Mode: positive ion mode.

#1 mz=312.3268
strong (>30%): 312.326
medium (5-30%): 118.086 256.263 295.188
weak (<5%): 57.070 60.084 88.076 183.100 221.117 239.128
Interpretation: Ion formula probably C20H42NO+. This spectrum alone may not be enough to confirm it. It comes off at 3.8 min.

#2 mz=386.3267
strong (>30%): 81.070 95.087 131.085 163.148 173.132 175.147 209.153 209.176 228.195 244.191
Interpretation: Ion formula probably C22H44NO4+. A better scan would help confirm this. Confidence 0.77. It comes off at 3.1 min.
Peak formulas, by exact mass: m/z 81.070 C6H9+ | m/z 95.087 C7H11+ | m/z 131.085 C10H11+ | m/z 163.148 C12H19+ | m/z 173.132 C13H17+ | m/z 209.153 C13H21O2+ | m/z 228.195 C13H26NO2+ | m/z 244.191 C13H26NO3+

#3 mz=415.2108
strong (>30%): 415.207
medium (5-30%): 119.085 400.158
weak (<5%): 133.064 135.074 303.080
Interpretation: Ion formula probably C22H32NaO6+. A better scan would help confirm this. It comes off at 3.3 min.

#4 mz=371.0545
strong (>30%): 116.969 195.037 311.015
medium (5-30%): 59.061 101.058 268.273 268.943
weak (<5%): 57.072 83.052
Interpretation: Reads as metal adduct ion. A better scan would help confirm this. Confidence 0.76. It comes off at 3.3 min.

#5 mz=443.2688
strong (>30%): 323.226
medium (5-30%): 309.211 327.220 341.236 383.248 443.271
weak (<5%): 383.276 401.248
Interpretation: Losses from the precursor: C2H4O2 to 383.248. Tentative formulas, best first: C29H35N2O2+ (score 0.40, explains 96%). It comes off at 3.3 min.

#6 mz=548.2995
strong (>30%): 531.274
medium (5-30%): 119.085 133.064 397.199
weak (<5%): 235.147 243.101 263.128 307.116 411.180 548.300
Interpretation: Ion C33H42NO6+, likely [M+NH4]+ of C33H38O6; structure open. Confidence 0.90. It comes off at 3.7 min.
Peak formulas, by exact mass: m/z 119.085 C9H11+ | m/z 133.064 C9H9O+ | m/z 397.199 C24H29O5+ | m/z 531.274 C33H39O6+ | m/z 548.300 C33H42NO6+ precursor

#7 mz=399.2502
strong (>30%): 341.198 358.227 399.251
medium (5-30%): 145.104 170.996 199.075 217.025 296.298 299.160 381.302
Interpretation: Ion formula probably C18H40O7P+. A better scan would help confirm this. It comes off at 3.3 min.

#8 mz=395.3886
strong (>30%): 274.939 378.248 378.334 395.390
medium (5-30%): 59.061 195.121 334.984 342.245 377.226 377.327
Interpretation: By mass alone: 59.061 C2H7N2+. It comes off at 3.8 min.

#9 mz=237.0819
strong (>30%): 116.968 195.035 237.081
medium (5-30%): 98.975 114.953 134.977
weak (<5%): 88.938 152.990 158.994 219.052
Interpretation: Probably not a sample metabolite as such: calcium adduct ion, CaC8H21O3S+. Confidence 0.93. It comes off at 3.1 min.

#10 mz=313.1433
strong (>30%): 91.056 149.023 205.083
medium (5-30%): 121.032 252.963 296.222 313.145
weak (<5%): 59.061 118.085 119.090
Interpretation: Ion formula probably C19H21O4+. A better scan would help confirm this. It comes off at 3.6 min.

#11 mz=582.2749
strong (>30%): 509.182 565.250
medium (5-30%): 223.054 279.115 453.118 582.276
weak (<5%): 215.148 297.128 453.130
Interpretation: Ion formula probably C29H46NO7P2+. Confidence 0.59. It comes off at 3.6 min.
Peak formulas, by exact mass: m/z 509.182 C25H35O7P2+ | m/z 565.250 C29H43O7P2+ | m/z 582.276 C29H46NO7P2+ precursor

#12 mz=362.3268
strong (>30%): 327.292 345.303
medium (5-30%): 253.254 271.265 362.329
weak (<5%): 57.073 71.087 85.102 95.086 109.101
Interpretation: Likely the lipid MG 17:0 (C20H40O4, [M+NH4]+). Confidence 0.83. It comes off at 3.3 min.
Peak formulas, by exact mass: m/z 253.254 C17H33O+ | m/z 271.265 C17H35O2+ | m/z 327.292 C20H39O3+ | m/z 345.303 C20H41O4+ | m/z 362.329 C20H44NO4+ precursor

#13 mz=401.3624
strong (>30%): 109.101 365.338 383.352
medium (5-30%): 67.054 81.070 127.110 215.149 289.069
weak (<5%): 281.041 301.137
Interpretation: Losses from the precursor: H2O to 383.352. By mass alone: 109.101 C8H13+, 81.070 C6H9+, 67.054 C5H7+. It comes off at 3.8 min.

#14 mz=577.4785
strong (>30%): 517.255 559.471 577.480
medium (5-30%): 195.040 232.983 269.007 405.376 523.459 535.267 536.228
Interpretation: Ion formula probably C36H65O5+. A better scan would help confirm this. Some main peaks are unassigned, so the spectrum may be mixed. It comes off at 3.3 min.

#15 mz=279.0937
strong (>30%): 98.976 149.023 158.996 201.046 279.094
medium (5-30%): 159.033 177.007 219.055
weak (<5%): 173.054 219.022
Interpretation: Ion formula C18H16OP+; adduct and structure open. Some main peaks are unassigned, so the spectrum may be mixed. It comes off at 3.6 min.

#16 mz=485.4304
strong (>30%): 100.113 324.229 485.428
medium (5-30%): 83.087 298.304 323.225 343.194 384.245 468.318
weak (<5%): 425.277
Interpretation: By mass alone: 100.113 C6H14N+. Tentative formulas, best first: C28H57N2O4+ (score 0.09, explains 27%). It comes off at 3.4 min.

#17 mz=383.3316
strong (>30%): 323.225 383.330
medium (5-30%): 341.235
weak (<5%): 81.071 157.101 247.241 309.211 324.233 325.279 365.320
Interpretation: Ion formula probably C27H43O+. This spectrum alone may not be enough to confirm it. It comes off at 3.2 min.

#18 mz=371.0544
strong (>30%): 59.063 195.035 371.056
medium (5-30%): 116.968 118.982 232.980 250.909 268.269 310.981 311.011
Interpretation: Reads as metal adduct ion. A better scan would help confirm this. Confidence 0.76. It comes off at 3.6 min.

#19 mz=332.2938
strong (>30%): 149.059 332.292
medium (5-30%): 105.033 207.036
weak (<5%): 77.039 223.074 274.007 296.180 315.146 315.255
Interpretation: Ion formula probably C20H39NNaO+. Another ion of the same compound would help confirm this. It comes off at 3.7 min.

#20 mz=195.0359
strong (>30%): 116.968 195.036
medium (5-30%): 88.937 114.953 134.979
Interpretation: Reads as inorganic or metal-containing ion. Confidence 0.80. It comes off at 3.7 min.

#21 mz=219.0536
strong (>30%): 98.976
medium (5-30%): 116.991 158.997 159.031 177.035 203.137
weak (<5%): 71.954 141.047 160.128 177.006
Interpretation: Reads as metal adduct ion. Confidence 0.60. It comes off at 3.6 min.

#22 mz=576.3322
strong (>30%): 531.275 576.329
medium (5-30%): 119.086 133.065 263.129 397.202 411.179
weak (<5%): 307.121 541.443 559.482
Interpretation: Losses from the precursor: C2H7N to 531.275. By mass alone: 119.086 C9H11+. Tentative formulas, best first: C35H46NO6+ (score 0.27, explains 84%). It comes off at 3.6 min.

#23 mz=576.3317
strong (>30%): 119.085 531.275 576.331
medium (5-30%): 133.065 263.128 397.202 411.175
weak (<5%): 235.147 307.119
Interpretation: Losses from the precursor: C2H7N to 531.275. Tentative formulas, best first: C35H46NO6+ (score 0.32, explains 90%); C28H51NO9P+ (score 0.21, explains 97%). It comes off at 3.1 min.

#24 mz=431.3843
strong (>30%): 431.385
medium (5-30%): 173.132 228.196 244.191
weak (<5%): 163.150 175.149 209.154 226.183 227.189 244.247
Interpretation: By mass alone: 163.150 C12H19+. Tentative formulas, best first: C24H51N2O4+ (score 0.14, explains 75%). It comes off at 3.1 min.

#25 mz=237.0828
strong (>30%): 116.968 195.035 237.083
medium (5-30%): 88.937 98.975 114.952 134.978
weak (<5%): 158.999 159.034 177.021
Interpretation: Probably not a sample metabolite as such: calcium adduct ion, CaC8H21O3S+. Confidence 0.93. It comes off at 3.6 min.

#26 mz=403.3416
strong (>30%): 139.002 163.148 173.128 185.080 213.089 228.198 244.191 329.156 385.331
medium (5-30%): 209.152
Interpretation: Ion formula C23H47O5+; adduct and structure open. A better scan would help confirm this. It comes off at 3.6 min.

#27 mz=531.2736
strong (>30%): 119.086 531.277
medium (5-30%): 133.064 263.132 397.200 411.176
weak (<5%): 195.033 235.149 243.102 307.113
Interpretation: Ion formula probably C33H39O6+. Another ion of the same compound would help confirm this. Confidence 0.85. It comes off at 3.6 min.
Peak formulas, by exact mass: m/z 119.086 C9H11+ | m/z 133.064 C9H9O+ | m/z 235.149 C18H19+ | m/z 397.200 C24H29O5+ | m/z 531.277 C33H39O6+ precursor

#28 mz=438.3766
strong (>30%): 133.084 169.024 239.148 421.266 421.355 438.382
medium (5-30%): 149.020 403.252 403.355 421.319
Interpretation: By mass alone: 169.024 C6H5N2O4+. It comes off at 3.5 min.

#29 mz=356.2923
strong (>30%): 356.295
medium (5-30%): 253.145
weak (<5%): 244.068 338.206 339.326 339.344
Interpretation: Ion formula probably C22H39NNaO+. Another ion of the same compound would help confirm this. It comes off at 3.3 min.

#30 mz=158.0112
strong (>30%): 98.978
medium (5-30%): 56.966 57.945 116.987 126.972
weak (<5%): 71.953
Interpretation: Probably not a sample metabolite as such: calcium adduct ion, CaC4H8NO3+. Confidence 0.87. It comes off at 3.7 min.

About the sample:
Organism or sample type: Homo sapiens
This injection: material: serum; time: 3 months; method: positive mode; clinical group: no significant arthralgia, stayed on therapy; treatment: aromatase inhibitor therapy
Project: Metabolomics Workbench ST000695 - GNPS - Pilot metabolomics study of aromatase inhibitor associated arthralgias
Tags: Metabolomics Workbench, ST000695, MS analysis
